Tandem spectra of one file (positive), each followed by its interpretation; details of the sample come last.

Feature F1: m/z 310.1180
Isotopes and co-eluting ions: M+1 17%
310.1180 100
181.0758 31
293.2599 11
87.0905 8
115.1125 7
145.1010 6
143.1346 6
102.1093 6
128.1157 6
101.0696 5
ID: Mass differences fit C5H7NO3 to 181.0758. Small ions: 145.1010 C11H13+, 115.1125 C7H15O+. No formula scored well. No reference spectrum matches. Retention time: 3.7 min. Collision energy 30.

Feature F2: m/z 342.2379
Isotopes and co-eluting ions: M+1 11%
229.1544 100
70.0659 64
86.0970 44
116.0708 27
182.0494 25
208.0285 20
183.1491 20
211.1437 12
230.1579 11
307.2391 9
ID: Ion C17H32N3O4+, likely [M+H]+ of C17H31N3O4; structure open. Class: Carboxylic acids and derivatives. Retention time: 3.8 min. Collision energy 30.
Candidates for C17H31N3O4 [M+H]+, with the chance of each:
diprotin A, CCC(C)C(N)C(=O)N1CCCC1C(=O)NC(C(=O)O)C(C)CC 0.13
Ile-Leu-Pro, CCC(C)C(N)C(=O)NC(CC(C)C)C(=O)N1CCCC1C(=O)O 0.05
Ile-Ile-Pro, CCC(C)C(N)C(=O)NC(C(=O)N1CCCC1C(=O)O)C(C)CC 0.04
something else 0.78
Annotated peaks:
229.1544 C11H21N2O3+
211.1437 C11H19N2O2+
183.1491 C10H19N2O+
116.0708 C5H10NO2+
86.0970 C5H12N+
70.0659 C4H8N+

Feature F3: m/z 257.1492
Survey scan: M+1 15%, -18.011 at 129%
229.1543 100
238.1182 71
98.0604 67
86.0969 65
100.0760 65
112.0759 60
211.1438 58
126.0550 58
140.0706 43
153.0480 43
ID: Ion C12H21N2O4+, likely [M+H]+ of C12H20N2O4; structure open. Retention time: 3.8 min. Collision energy 30.
Annotated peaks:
229.1543 C11H21N2O3+
211.1438 C11H19N2O2+
140.0706 C7H10NO2+
126.0550 C6H8NO2+
112.0759 C6H10NO+
100.0760 C5H10NO+
98.0604 C5H8NO+
86.0969 C5H12N+

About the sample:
Sample origin: Mus musculus gut microbiota
Acquired on: Thermo Q Exactive Orbitrap
Time: 24 h
Material: culture medium of fecal microbiota
Method: HILIC positive mode
Dose: 4 g/L
Treatment: 13C-cellulose
This injection: chromatography: HILIC; SeQuant ZIC-HILIC (150 x 2.1mm, 5um)
Title: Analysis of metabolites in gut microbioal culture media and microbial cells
